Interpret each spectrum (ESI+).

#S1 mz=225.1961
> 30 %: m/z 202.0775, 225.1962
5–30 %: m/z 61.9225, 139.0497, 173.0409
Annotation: Ion formula probably C13H25N2O+. The spectrum may be mixed. Eluted at 23.3 min. Collision energy 23.

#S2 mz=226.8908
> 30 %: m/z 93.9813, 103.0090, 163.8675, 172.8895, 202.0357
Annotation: Likely inorganic or metal-containing ion. Estimated probability 0.65. Eluted at 23.7 min. Collision energy 23.

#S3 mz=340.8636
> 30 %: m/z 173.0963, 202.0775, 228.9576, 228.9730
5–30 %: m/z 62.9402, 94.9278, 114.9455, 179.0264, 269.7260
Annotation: Likely inorganic or metal-containing ion. Estimated probability 0.65. Eluted at 23.9 min. Collision energy 23.

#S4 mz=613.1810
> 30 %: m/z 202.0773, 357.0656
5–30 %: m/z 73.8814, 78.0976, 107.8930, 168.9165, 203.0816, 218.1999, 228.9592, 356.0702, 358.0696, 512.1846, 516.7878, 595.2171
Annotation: Ion formula probably C28H33F3N3O5S2+. What was isolated is the M+1 isotope of that ion. Estimated probability 0.65. Eluted at 25.2 min. Collision energy 23.

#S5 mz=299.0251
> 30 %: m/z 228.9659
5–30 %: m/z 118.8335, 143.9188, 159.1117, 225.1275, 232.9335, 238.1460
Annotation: Likely inorganic or metal-containing ion. Estimated probability 0.65. The spectrum may be mixed. Eluted at 25.4 min. Collision energy 23.

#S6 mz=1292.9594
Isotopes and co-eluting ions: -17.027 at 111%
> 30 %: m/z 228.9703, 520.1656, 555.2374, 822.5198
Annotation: Ion formula probably C66H126N13O12+. Another ion of the same compound would help confirm this. Estimated probability 0.64. Eluted at 25.8 min. Collision energy 23.

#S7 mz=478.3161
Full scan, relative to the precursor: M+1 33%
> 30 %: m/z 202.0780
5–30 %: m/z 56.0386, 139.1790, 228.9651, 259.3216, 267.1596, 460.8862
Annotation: Ranked ion formulas (unconfirmed): C27H44NO6+ (40% of fragment height). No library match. Eluted at 26.2 min. Collision energy 23.

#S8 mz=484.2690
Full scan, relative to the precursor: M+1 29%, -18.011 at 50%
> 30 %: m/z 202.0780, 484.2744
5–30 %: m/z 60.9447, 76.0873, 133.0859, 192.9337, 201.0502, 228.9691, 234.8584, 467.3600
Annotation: No formula scored well. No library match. Eluted at 26.5 min. Collision energy 23.

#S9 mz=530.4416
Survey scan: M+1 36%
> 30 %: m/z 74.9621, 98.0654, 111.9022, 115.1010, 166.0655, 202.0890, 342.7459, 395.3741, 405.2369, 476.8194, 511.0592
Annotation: Ion formula probably C30H60NO6+. A better scan would help confirm this. Much of the strong signal is not assigned to this ion. Eluted at 26.9 min. Collision energy 23.

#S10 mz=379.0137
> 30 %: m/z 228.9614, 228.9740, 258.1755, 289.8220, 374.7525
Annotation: Likely inorganic or metal-containing ion. Estimated probability 0.65. Eluted at 27.6 min. Collision energy 23.

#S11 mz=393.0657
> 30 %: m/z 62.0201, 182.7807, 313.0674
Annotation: Ion formula probably C14H18N4NaO4S2+. Eluted at 27.6 min. Collision energy 23.

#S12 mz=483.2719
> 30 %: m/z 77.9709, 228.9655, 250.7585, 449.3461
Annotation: Ion formula probably C27H40NaO6+. Another ion of the same compound would help confirm this. Much of the strong signal is not assigned to this ion. Eluted at 28.3 min. Collision energy 23.

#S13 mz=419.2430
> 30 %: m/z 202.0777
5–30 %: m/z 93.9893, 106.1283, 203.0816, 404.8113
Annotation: Ranked ion formulas (unconfirmed): C24H35O6+ (54% of fragment height). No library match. The spectrum may be mixed. Eluted at 28.8 min. Collision energy 23.

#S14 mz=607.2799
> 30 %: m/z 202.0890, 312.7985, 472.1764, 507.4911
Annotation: Ion formula probably C37H39N2O6+. Much of the strong signal is not assigned to this ion. Eluted at 29.2 min. Collision energy 23.

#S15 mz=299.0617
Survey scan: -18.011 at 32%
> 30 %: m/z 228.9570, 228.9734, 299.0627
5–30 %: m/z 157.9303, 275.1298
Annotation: Likely inorganic or metal-containing ion. Estimated probability 0.65. Eluted at 29.5 min. Collision energy 23.

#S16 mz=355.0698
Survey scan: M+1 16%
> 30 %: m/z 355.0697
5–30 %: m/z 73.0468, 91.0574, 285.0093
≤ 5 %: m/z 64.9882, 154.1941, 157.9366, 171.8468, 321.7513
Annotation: Likely siloxane background ion. Estimated probability 0.95. Eluted at 30.0 min. Collision energy 23.

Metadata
Organism: Homo sapiens
MS platform: Thermo Orbitrap Exploris 240
Sample metadata: material: cultured fibroblast cells; time: 24 hours post infection; strain: HFF-hTERT fibroblasts; treatment: mock infection; chromatography: Reversed phase; Phenomenex Kinetex C18 (100 x 2.1mm,2.6um); sample source: Primary human fibroblast cells (HFF)
Data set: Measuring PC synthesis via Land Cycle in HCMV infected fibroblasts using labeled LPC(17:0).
